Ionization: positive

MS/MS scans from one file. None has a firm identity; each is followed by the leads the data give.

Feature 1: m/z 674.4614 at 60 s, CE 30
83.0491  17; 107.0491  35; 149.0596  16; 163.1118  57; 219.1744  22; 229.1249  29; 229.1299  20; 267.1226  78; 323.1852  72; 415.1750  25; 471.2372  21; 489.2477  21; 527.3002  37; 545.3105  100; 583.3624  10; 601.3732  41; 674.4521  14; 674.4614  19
Likely CC(C)(C)c1cc(CCC(=O)OCC(CO)(CO)COC(=O)CCc2cc(C(C)(C)C)c(O)c(C(C)(C)C)c2)cc(C(C)(C)C)c1O (C39H60O8, [M+NH4]+).
Possible structures for C39H60O8 [M+NH4]+ (probability): CC(C)(C)c1cc(CCC(=O)OCC(CO)(CO)COC(=O)CCc2cc(C(C)(C)C)c(O)c(C(C)(C)C)c2)cc(C(C)(C)C)c1O: 74%; other: 26%
Peaks: m/z 83.0491 C5H7O+; m/z 107.0491 C7H7O+ hydroxybenzyl; m/z 149.0596 C9H9O2+; m/z 163.1118 C11H15O+; m/z 219.1744 C15H23O+ from *Cc1cc(C(C)(C)C)c(O)c(C(C)(C)C)c1; m/z 267.1226 C14H19O5+; m/z 323.1852 C18H27O5+; m/z 489.2477 C27H37O8+; m/z 545.3105 C31H45O8+; m/z 601.3732 C35H53O8+; m/z 674.4614 C39H64NO8+ (precursor)

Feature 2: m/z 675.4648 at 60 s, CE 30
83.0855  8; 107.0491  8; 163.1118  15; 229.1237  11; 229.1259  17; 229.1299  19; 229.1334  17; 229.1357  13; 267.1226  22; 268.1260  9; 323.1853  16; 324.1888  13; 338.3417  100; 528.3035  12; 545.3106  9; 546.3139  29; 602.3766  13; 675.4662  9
Composition C39H64NO8+; not identified further. Class: Benzene and substituted derivatives. The selected precursor is its M+1 isotope peak.

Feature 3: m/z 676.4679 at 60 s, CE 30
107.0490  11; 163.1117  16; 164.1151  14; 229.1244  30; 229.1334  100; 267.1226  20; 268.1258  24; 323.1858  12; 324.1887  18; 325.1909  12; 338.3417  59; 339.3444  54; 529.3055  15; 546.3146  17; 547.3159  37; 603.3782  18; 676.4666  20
Best ion formula, uncertain: C39H64NO8+. The selected precursor is its M+2 isotope peak.

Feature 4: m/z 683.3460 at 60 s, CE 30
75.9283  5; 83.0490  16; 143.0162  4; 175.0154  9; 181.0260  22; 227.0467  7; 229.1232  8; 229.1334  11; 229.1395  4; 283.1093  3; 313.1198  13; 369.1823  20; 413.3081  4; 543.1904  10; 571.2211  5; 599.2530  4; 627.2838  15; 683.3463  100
Mass differences fit C4H8 to 627.2838. Small ions: 83.0490 C5H7O+.

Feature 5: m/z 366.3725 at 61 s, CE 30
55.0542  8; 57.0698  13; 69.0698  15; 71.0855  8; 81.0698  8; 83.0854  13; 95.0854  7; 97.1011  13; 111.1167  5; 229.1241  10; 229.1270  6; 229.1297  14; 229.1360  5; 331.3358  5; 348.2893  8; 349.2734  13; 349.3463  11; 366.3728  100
C24H48NO+; most likely C24H47NO as [M+H]+. No structure assigned.
Peaks: m/z 55.0542 C4H7+; m/z 57.0698 C4H9+; m/z 69.0698 C5H9+; m/z 71.0855 C5H11+; m/z 81.0698 C6H9+; m/z 83.0854 C6H11+; m/z 95.0854 C7H11+; m/z 97.1011 C7H13+; m/z 111.1167 C8H15+; m/z 331.3358 C24H43+; m/z 349.3463 C24H45O+; m/z 366.3728 C24H48NO+ (precursor)

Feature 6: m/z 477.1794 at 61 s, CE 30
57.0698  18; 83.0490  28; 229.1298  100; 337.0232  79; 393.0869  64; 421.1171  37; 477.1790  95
Mass differences fit C4H8 to 421.1171. Small ions: 83.0490 C5H7O+, 57.0698 C4H9+. Ranked ion formulas (unconfirmed): C22H29N4O6S+, score 0.16.

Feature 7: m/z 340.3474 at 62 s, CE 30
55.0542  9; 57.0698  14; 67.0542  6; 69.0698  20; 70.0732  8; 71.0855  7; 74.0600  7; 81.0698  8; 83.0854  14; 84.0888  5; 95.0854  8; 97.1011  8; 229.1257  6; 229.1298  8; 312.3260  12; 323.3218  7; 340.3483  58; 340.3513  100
Mass differences fit NH3 to 323.3218. Small ions: 97.1011 C7H13+, 95.0854 C7H11+, 83.0854 C6H11+, 81.0698 C6H9+, 74.0600 C3H8NO+, 71.0855 C5H11+, 69.0698 C5H9+, 67.0542 C5H7+, 57.0698 C4H9+, 55.0542 C4H7+.

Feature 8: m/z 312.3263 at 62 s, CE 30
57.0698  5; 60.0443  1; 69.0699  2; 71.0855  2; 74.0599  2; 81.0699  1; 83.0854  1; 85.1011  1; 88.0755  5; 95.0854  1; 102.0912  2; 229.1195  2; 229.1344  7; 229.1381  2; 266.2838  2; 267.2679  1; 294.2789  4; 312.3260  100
C20H42NO+; most likely C20H41NO as [M+H]+. No structure assigned.
Possible structures for C20H41NO [M+H]+ (probability): Icosanamide, CCCCCCCCCCCCCCCCCCCC(N)=O: 15%; other: 85%
Peaks: m/z 57.0698 C4H9+; m/z 60.0443 C2H6NO+; m/z 69.0699 C5H9+; m/z 71.0855 C5H11+; m/z 74.0599 C3H8NO+; m/z 81.0699 C6H9+; m/z 83.0854 C6H11+; m/z 85.1011 C6H13+; m/z 88.0755 C4H10NO+; m/z 95.0854 C7H11+; m/z 102.0912 C5H12NO+; m/z 266.2838 C18H36N+; m/z 267.2679 C18H35O+; m/z 312.3260 C20H42NO+ (precursor)
